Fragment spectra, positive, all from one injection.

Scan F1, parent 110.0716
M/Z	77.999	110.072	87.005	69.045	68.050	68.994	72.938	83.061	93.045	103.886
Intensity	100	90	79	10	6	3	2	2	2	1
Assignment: Ion formula probably C5H8N3+. This scan alone may not settle the call. Some main peaks are unassigned, so the spectrum may be mixed. Observed at 16.6 min.

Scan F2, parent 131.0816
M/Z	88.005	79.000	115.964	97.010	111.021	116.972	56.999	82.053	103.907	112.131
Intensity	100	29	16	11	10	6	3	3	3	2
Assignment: Ion formula probably C5H11N2O2+. This ion alone may not settle the call. Some main peaks are unassigned, so the spectrum may be mixed. Observed at 16.6 min.

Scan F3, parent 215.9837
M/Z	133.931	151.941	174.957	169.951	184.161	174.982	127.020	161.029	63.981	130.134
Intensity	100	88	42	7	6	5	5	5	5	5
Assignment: Likely inorganic or metal-containing ion. (p = 0.80). Observed at 16.6 min.

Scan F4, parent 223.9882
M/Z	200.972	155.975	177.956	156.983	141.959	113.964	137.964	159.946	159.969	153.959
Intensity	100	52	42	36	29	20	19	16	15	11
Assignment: Likely inorganic or metal-containing ion. (p = 0.80). Observed at 16.6 min.

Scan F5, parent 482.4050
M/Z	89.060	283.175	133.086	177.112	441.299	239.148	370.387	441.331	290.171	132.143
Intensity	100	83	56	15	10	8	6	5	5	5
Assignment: Likely formula C25H52O7 ([M+NH4]+, ion C25H56NO7+). Likely class: Organooxygen compounds. (p = 0.87). Observed at 16.6 min.
Candidates for C25H52O7 [M+NH4]+, with the chance of each: CCCCCCCCCCCCCOCCOCCOCCOCCOCCOCCO: 0.27; CCCCCCCCCCCC(C)OCCOCCOCCOCCOCCOCCO (in silico): 0.08; other: 0.65
Fragment ions: 283.175 C12H27O7+

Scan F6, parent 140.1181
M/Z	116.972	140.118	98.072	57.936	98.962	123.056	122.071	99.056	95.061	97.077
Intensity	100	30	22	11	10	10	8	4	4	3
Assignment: Ion formula probably C7H14N3+. Some main peaks are unassigned, so the spectrum may be mixed. Observed at 16.6 min.

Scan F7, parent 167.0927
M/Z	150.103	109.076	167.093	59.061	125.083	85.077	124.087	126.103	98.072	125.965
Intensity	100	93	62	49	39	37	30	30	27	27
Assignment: Likely formula C7H10N4O ([M+H]+, ion C7H11N4O+). (p = 0.86). Observed at 16.6 min.
Candidates for C7H10N4O [M+H]+, with the chance of each: N-(4-amino-2-methylpyrimidin-5-yl)acetamide, CC(=O)Nc1cnc(C)nc1N: 0.35; 4-amino-5-formamidomethyl-2-methylpyrimidine, Cc1ncc(CNC=O)c(N)n1: 0.04; other: 0.61
Fragment ions: 167.093 C7H11N4O+ precursor; 125.083 C5H9N4+ (C2H2O lost); 124.087 C6H10N3+ (HNCO lost); 109.076 C6H9N2+ (CH2N2O lost); 98.072 C4H8N3+ (C3H3NO lost); 85.077 C4H9N2+ (C3H2N2O lost); 59.061 C2H7N2+

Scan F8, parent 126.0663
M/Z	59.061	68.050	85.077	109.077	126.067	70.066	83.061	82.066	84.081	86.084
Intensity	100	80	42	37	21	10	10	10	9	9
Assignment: Likely formula C5H7N3O ([M+H]+, ion C5H8N3O+). (p = 0.79). Observed at 16.6 min.
Fragment ions: 126.067 C5H8N3O+ precursor; 83.061 C4H7N2+ (HNCO lost); 70.066 C4H8N+ (CN2O lost); 68.050 C4H6N+ (CH2N2O lost); 59.061 C2H7N2+ (C3HNO lost)

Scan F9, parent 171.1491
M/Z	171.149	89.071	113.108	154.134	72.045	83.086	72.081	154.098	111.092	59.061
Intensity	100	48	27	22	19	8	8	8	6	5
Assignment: [M+H]+ of C9H18N2O; best candidate, uncertain: 3-Cyclohexyl-1,1-dimethylurea, CN(C)C(=O)NC1CCCCC1. (p = 0.66). Observed at 16.7 min.
Candidates for C9H18N2O [M+H]+, with the chance of each: 3-Cyclohexyl-1,1-dimethylurea, CN(C)C(=O)NC1CCCCC1: 0.66; other: 0.34
Fragment ions: 171.149 C9H19N2O+ precursor; 113.108 C6H13N2+ (C3H6O lost); 111.092 C6H11N2+ (C3H8O lost); 89.071 C3H9N2O+ (C6H10 lost); 83.086 C6H11+ (C3H8N2O lost); 72.081 C4H10N+ (C5H9NO lost); 72.045 C3H6NO+ (C6H13N lost); 59.061 C2H7N2+

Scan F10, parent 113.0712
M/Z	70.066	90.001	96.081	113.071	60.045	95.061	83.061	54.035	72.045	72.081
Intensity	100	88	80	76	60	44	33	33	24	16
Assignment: Likely formula C5H8N2O ([M+H]+, ion C5H9N2O+). (p = 0.74). Observed at 16.7 min.
Candidates for C5H8N2O [M+H]+, with the chance of each: 3-(2-oxoethylamino)propanenitrile, N#CCCNCC=O: 0.13; 2H-pyrimidin-1-ylmethanol, OCN1C=CC=NC1: 0.09; other: 0.78
Fragment ions: 113.071 C5H9N2O+ precursor; 95.061 C5H7N2+ (H2O lost); 83.061 C4H7N2+ (CH2O lost); 72.045 C3H6NO+ (C2H3N lost); 70.066 C4H8N+ (HNCO lost); 60.045 C2H6NO+ (C3H3N lost); 54.035 C3H4N+ (C2H5NO lost)

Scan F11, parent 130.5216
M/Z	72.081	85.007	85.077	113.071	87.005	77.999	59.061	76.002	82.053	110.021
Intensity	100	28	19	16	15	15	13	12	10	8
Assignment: Unknown. Observed at 16.7 min.

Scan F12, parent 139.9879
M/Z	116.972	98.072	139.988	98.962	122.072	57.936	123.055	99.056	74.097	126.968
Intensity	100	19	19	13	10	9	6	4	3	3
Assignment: No annotation. Observed at 16.7 min.

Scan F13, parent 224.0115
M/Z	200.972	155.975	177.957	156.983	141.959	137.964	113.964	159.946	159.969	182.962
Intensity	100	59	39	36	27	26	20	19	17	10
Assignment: Likely inorganic or metal-containing ion. (p = 0.80). Observed at 16.7 min.

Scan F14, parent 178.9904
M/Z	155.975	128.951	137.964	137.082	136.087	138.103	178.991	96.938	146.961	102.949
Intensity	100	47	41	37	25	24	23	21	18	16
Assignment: Likely inorganic or metal-containing ion. This scan alone may not settle the call. (p = 0.78). Observed at 16.7 min.

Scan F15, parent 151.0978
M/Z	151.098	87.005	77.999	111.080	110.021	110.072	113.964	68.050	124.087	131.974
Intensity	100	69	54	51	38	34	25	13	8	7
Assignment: The ion is C7H11N4+. Observed at 16.7 min.

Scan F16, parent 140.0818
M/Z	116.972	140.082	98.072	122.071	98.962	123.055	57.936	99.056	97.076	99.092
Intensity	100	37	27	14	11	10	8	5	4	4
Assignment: Likely formula C6H9N3O ([M+H]+, ion C6H10N3O+). Observed at 16.7 min.

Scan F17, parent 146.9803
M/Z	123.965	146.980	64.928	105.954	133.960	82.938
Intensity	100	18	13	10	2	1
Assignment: Likely magnesium adduct ion: MgC2H4N2O2Cl+. (p = 0.69). Observed at 16.7 min.

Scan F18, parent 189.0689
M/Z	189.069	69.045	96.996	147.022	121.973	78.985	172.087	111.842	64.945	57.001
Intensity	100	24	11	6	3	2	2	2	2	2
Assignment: Likely formula C7H12N2O2S ([M+H]+, ion C7H13N2O2S+). This scan alone may not settle the call. (p = 0.71). Observed at 16.7 min.
Fragment ions: 189.069 C7H13N2O2S+ precursor; 147.022 C4H7N2O2S+ (C3H6 lost); 78.985 CH3O2S+; 69.045 C3H5N2+

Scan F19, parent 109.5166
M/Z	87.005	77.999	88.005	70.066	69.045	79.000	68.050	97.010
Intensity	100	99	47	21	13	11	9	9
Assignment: Not annotated. Observed at 16.7 min.

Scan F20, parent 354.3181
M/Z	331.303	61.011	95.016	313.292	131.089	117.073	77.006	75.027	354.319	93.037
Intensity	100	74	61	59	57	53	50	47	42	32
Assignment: Unassigned. Observed at 16.7 min.

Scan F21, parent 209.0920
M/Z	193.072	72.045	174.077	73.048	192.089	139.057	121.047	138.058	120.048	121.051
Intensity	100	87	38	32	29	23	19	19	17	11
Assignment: Low-mass fragments fit 72.045 C3H6NO+. Observed at 16.7 min.

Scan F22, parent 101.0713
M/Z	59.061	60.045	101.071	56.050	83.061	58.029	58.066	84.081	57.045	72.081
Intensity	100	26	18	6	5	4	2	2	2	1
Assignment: Likely formula C4H8N2O ([M+H]+, ion C4H9N2O+). (p = 0.80). Observed at 16.8 min.
Fragment ions: 101.071 C4H9N2O+ precursor; 83.061 C4H7N2+ (H2O lost); 60.045 C2H6NO+ (C2H3N lost); 59.061 C2H7N2+ (C2H2O lost); 58.029 C2H4NO+ (C2H5N lost); 56.050 C3H6N+ (CH3NO lost)

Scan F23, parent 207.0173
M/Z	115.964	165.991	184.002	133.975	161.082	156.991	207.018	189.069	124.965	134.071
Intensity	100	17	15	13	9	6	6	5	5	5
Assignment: Likely inorganic or metal-containing ion. (p = 0.80). Observed at 16.8 min.

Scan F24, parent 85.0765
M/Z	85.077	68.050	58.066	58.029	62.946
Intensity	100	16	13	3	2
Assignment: Likely formula C4H8N2 ([M+H]+, ion C4H9N2+). (p = 0.84). Observed at 16.8 min.
Fragment ions: 85.077 C4H9N2+ precursor; 68.050 C4H6N+ (NH3 lost); 58.066 C3H8N+ (HCN lost)

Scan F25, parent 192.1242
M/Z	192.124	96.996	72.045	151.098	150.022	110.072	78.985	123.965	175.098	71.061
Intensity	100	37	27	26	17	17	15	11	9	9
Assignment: The ion is C9H14N5+. This scan alone may not settle the call. Observed at 16.8 min.

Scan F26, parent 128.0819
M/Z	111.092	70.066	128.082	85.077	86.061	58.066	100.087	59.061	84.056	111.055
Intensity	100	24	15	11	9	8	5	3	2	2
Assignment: Ion formula probably C5H10N3O+. Some main peaks are unassigned, so the spectrum may be mixed. Observed at 16.8 min.

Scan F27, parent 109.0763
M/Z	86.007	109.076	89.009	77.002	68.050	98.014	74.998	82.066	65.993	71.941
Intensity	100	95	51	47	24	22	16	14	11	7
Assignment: Ion formula probably C6H9N2+. The call may need more than this one scan. Some main peaks are unassigned, so the spectrum may be mixed. Observed at 16.8 min.

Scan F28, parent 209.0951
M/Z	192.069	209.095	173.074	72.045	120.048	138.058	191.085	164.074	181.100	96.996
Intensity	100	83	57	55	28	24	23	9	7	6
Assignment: Ion formula probably C7H17N2O3S+. The call may need more than this one scan. (p = 0.83). Observed at 16.9 min.
Fragment ions: 209.095 C7H17N2O3S+ precursor; 191.085 C7H15N2O2S+ (H2O lost); 173.074 C7H13N2OS+ (2 H2O lost); 164.074 C6H14NO2S+ (CH3NO lost); 138.058 C4H12NO2S+ (C3H5NO lost); 120.048 C4H10NOS+ (C3H7NO2 lost); 96.996 CH5O3S+; 72.045 C3H6NO+

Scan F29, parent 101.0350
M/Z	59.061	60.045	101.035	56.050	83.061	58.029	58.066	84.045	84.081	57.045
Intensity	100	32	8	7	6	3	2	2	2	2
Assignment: The ion is C3H5N2O2+. This scan alone may not settle the call. Some main peaks are unassigned, so the spectrum may be mixed. Observed at 16.9 min.

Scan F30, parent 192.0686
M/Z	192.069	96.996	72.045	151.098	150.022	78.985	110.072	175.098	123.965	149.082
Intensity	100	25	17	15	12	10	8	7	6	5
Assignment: Losses from the precursor: C3H6 to 150.022. Low-mass fragments fit 72.045 C3H6NO+. Observed at 16.9 min.

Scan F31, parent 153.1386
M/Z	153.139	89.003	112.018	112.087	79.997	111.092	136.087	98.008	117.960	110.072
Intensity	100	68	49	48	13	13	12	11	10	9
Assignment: Ion formula probably C9H17N2+. This ion alone may not settle the call. Observed at 16.9 min.

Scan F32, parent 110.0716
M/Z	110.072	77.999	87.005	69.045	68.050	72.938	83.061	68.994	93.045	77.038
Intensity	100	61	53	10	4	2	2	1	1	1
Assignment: The ion is C5H8N3+. This scan alone may not settle the call. Some main peaks are unassigned, so the spectrum may be mixed. Observed at 16.9 min.

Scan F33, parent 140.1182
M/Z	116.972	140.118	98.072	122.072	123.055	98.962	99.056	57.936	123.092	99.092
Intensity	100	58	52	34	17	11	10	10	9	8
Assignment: Ion formula probably C7H14N3+. Observed at 17.0 min.

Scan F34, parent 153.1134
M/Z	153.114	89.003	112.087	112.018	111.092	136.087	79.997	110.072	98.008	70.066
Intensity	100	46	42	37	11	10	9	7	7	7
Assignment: The ion is C7H13N4+. Observed at 17.0 min.

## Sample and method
Acquired on: Q Exactive
Run type: blank
Method: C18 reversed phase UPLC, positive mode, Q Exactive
Study: Massive Cotton pos gutcontent faeces
MassIVE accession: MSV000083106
